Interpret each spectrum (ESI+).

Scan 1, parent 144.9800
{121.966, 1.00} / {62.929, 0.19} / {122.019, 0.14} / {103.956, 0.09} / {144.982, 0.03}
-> Reads as inorganic or metal-containing ion. Confidence 0.80. tR 6.9 min.

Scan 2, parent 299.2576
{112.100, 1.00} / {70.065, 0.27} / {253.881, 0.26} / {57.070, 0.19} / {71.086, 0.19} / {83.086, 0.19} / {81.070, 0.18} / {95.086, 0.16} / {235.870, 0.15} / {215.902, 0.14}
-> Formula: undetermined. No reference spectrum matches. tR 6.9 min.

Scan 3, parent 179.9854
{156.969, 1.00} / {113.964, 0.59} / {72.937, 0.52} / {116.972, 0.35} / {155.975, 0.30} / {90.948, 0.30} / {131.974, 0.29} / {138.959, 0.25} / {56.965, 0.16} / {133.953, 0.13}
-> Probably not a sample metabolite as such: iron adduct ion, FeC5H6N3O+. Confidence 0.94. tR 6.9 min.

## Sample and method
Organism: Rattus norvegicus
Instrument: Q Exactive
Preparation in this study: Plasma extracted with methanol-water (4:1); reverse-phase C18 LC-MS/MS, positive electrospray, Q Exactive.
Strain: Sprague-Dawley
Treatment: control diet
Material: blood plasma
Extract: methanol-water (4:1)
Time: day 60
Method: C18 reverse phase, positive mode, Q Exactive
Latitude and longitude as deposited: 40.10 N, 102.50 W
Light cycle: circadian disruption
Project: ONR Primary - Rat - plasma
Keywords: GNPS, ONR, sleep, metabolomics
Accession: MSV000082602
